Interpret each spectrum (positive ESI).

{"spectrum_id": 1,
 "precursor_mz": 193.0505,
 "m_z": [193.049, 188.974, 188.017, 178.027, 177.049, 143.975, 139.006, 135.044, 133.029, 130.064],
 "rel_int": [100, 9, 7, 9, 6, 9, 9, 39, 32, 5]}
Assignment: Ion formula probably C10H9O4+. RT 2.2 min.
Assigned peaks: 133.029 = C8H5O2+ (loss of C2H4O2); 135.044 = C8H7O2+ (loss of C2H2O2); 193.049 = C10H9O4+ (precursor)

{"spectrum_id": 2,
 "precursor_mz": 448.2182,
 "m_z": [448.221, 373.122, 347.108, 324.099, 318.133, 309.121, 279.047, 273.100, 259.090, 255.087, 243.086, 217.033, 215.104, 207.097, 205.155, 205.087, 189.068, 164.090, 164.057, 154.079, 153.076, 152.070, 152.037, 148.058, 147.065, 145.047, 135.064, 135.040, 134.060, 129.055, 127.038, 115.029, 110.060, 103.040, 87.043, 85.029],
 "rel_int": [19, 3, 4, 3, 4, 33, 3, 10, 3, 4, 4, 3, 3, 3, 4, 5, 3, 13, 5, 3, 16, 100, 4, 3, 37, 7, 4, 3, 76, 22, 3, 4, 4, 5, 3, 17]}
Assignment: Composition C20H34NO10+; not identified further. A better scan would help confirm this. RT 2.1 min.
Assigned peaks: 85.029 = C4H5O2+; 103.040 = C4H7O3+; 129.055 = C6H9O3+; 147.065 = C6H11O4+; 152.070 = C8H10NO2+; 205.087 = C12H13O3+; 309.121 = C12H21O9+; 448.221 = C20H34NO10+ (precursor)

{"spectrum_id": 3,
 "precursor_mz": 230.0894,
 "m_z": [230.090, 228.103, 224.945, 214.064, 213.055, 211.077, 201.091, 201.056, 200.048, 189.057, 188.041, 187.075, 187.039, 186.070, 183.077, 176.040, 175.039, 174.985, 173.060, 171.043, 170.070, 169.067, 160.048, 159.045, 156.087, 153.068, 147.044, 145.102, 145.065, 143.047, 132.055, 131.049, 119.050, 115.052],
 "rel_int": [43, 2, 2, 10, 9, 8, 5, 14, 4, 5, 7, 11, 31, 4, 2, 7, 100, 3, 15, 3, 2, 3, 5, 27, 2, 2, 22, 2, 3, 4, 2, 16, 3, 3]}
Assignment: Ion C14H13O3+, likely [M+H]+ of C14H12O3; structure open. Class: Coumarins and derivatives. What was isolated is the M+1 isotope of that ion. RT 4.7 min.

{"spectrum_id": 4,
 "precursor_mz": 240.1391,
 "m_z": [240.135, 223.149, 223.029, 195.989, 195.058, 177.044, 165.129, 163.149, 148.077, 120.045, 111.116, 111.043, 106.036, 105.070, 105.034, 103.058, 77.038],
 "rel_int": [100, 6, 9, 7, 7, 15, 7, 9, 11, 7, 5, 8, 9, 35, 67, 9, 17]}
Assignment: Candidate ion formulas, none certain: C16H18NO+ (53% of fragment height). If right, neutral C16H17NO, [M+H]+. If C16H18NO+: fragment formulas: 148.077 C9H10NO+, 120.045 C7H6NO+, 105.070 C8H9+, 105.034 C7H5O+, 77.038 C6H5+. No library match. RT 5.1 min.

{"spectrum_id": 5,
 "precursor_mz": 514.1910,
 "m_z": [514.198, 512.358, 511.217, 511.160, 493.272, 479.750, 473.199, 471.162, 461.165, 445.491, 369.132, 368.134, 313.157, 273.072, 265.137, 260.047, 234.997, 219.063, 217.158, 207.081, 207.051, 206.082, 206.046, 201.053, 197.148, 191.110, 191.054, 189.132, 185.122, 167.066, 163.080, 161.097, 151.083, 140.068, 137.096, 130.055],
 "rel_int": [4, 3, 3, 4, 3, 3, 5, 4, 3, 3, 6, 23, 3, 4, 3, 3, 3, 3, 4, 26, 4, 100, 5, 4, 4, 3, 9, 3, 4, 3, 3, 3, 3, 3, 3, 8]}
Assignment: Ion C23H32NO12+, likely [M+H]+ of C23H31NO12; structure open. Class: Quinolines and derivatives. A better scan would help confirm this. RT 2.5 min.
Assigned peaks: 191.054 = C7H11O6+; 206.046 = C10H8NO4+; 206.082 = C11H12NO3+; 207.051 = C7H11O7+; 207.081 = C15H11O+; 368.134 = C17H22NO8+; 369.132 = C21H21O6+; 514.198 = C23H32NO12+ (precursor)
Candidates for C23H31NO12 [M+H]+, with the chance of each: COc1cc(=O)n(C)c2c(OC3OC(COC4OC(C)C(O)C(O)C4O)C(O)C(O)C3O)cccc12 (in silico), p=13%; other, p=87%

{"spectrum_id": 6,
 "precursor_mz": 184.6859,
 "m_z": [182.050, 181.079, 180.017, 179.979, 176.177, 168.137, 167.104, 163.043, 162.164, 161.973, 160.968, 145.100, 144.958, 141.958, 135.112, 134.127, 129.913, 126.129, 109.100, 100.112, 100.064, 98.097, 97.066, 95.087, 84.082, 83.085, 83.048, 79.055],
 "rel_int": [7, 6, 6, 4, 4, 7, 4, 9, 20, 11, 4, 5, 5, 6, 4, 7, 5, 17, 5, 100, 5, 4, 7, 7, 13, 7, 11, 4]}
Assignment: Formula: undetermined. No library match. RT 2.9 min.

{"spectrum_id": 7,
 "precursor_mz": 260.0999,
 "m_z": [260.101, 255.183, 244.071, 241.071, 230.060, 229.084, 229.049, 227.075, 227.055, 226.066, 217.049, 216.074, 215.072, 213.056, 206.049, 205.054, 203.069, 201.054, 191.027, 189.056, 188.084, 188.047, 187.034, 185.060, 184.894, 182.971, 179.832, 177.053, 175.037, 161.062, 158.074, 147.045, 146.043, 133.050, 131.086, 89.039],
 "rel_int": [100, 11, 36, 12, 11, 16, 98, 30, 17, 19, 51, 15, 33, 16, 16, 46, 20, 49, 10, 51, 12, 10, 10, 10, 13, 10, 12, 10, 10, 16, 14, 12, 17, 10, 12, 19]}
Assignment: Ion formula probably C15H15O4+. What was isolated is the M+1 isotope of that ion. RT 3.5 min.

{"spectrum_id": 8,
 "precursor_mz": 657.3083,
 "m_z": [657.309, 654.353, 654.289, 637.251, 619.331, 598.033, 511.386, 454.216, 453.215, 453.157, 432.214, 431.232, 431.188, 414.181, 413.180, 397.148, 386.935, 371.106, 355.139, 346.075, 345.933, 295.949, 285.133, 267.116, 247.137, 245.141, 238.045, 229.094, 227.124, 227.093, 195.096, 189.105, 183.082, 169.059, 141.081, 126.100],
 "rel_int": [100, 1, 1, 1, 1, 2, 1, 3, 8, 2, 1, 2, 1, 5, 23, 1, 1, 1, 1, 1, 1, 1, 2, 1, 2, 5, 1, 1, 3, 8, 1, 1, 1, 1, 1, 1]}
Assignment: Ion formula probably C30H50NaO14+. RT 5.6 min.
Assigned peaks: 183.082 = C13H11O+; 227.093 = C11H15O5+; 227.124 = C10H20NaO4+; 229.094 = C7H17O8+; 431.232 = C21H35O9+; 453.215 = C23H33O9+; 657.309 = C30H50NaO14+ (precursor)

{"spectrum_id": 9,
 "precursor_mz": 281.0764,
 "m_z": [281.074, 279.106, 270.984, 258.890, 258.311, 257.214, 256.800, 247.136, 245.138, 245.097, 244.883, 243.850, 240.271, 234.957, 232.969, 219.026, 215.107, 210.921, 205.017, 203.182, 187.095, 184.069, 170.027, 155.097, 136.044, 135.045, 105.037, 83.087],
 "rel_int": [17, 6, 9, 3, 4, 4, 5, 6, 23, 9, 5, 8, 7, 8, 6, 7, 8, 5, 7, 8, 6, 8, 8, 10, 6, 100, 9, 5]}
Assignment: Ion formula probably C15H14NaO4+. This ion alone may not settle the call. RT 2.3 min.
Assigned peaks: 135.045 = C8H7O2+

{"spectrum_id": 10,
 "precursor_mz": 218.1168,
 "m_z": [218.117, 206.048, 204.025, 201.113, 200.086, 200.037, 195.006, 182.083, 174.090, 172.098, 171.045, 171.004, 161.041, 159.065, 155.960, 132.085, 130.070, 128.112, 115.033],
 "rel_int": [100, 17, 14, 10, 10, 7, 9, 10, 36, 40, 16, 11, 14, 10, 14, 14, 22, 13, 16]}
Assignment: Composition C13H16NO2+; not identified further. A better scan would help confirm this. Some main peaks are unassigned, so the spectrum may be mixed. RT 1.8 min.

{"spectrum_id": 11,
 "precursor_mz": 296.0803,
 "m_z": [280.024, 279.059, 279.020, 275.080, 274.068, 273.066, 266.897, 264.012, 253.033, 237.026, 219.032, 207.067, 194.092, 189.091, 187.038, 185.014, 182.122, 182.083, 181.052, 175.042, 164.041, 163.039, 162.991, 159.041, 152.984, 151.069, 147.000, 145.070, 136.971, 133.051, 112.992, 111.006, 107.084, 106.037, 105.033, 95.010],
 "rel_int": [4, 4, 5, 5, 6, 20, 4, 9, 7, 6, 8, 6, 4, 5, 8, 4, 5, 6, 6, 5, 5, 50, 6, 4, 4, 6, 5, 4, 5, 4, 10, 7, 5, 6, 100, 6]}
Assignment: Formula: undetermined. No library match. RT 1.6 min.

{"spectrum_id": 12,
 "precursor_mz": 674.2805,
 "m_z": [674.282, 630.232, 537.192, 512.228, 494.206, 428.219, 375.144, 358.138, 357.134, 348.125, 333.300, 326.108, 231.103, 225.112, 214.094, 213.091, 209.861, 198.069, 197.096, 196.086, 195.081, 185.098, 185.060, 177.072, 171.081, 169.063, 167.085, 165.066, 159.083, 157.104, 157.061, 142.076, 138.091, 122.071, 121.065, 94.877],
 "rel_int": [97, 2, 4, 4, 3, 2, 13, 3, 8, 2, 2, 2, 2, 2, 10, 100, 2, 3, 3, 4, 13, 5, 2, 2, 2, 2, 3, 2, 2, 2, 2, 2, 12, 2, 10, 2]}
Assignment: Ion formula probably C34H44NO13+. RT 2.7 min.
Assigned peaks: 121.065 = C8H9O+; 138.091 = C8H12NO+; 195.081 = C14H11O+; 213.091 = C14H13O2+; 357.134 = C20H21O6+; 375.144 = C20H23O7+; 512.228 = C28H34NO8+; 674.282 = C34H44NO13+ (precursor)

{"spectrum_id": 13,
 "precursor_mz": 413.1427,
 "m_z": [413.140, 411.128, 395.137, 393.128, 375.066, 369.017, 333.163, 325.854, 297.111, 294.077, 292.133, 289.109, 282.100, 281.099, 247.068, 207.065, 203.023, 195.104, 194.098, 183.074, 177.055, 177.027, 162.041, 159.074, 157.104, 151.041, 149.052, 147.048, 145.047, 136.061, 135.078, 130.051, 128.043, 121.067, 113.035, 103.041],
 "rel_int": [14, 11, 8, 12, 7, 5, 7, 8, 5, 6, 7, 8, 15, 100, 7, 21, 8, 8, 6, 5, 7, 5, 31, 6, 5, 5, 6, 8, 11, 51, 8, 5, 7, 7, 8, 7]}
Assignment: [M+H]+ of C15H20N6O8, probably N6-Threonylcarbamoyladenosine, CC(O)C(NC(=O)Nc1ncnc2c1ncn2C1OC(CO)C(O)C1O)C(=O)O. RT 1.5 min.
Assigned peaks: 113.035 = C4H5N2O2+; 130.051 = C5H8NO3+; 177.055 = C10H9O3+; 247.068 = C7H11N4O6+; 281.099 = C10H13N6O4+; 413.140 = C15H21N6O8+ (precursor)
Candidates for C15H20N6O8 [M+H]+, with the chance of each: N6-Threonylcarbamoyladenosine, CC(O)C(NC(=O)Nc1ncnc2c1ncn2C1OC(CO)C(O)C1O)C(=O)O, p=75%; other, p=25%

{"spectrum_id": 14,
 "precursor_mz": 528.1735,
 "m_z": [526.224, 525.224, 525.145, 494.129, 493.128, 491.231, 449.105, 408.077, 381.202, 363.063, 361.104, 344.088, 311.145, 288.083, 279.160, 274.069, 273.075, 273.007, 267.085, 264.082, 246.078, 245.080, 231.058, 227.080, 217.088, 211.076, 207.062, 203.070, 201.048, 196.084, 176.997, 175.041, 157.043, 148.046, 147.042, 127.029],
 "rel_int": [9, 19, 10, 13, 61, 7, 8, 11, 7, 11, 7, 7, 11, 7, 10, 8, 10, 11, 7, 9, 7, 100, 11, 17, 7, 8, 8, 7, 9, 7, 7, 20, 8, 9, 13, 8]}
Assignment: Ion C23H30NO13+, likely [M+NH4]+ of C23H26O13; structure open. Class: Coumarins and derivatives. A better scan would help confirm this. RT 2.9 min.
Assigned peaks: 175.041 = C10H7O3+; 203.070 = C12H11O3+; 211.076 = C14H11O2+; 217.088 = C13H13O3+; 245.080 = C14H13O4+; 246.078 = C13H12NO4+; 267.085 = C13H15O6+; 273.075 = C15H13O5+; 279.160 = C16H23O4+; 361.104 = C22H17O5+; 408.077 = C14H18NO13+; 449.105 = C21H21O11+ (loss of C2H9NO2)
Candidates for C23H26O13 [M+NH4]+, with the chance of each: CC1(C)Oc2ccc3ccc(=O)oc3c2C(O)C1OC1OC(COC(=O)CC(=O)O)C(O)C(O)C1O (in silico), p=15%; other, p=85%

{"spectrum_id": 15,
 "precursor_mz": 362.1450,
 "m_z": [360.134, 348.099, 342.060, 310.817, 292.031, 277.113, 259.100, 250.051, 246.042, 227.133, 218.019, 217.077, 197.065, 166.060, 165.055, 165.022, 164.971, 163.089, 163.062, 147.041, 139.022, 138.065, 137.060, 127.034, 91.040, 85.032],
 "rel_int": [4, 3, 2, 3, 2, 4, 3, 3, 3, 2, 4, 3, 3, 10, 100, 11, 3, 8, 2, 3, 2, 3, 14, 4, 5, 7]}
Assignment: Ion formula probably C15H24NO9+. This ion alone may not settle the call. RT 1.5 min.
Assigned peaks: 91.040 = C3H7O3+; 137.060 = C8H9O2+; 165.055 = C9H9O3+

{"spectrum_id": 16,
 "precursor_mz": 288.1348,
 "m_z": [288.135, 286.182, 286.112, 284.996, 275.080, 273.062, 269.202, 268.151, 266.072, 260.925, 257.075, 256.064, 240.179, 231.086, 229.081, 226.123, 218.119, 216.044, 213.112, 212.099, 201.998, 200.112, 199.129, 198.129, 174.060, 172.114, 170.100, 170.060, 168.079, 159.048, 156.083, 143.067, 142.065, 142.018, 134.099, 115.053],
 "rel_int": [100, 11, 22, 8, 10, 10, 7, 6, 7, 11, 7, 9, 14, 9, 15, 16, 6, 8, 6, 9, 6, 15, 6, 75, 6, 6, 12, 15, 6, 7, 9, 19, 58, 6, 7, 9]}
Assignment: Composition C18H19NNaO+; not identified further. This ion alone may not settle the call. RT 5.9 min.

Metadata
Organism: Citrus sinensis
Acquired on: maXis 4G
Preparation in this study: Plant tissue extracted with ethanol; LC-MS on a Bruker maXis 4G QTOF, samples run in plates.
Sample: health: Sick; genotype: rootstock: Swingle; hlb disease rating: 3.5; strain: Hamlin; material: Roots
Title: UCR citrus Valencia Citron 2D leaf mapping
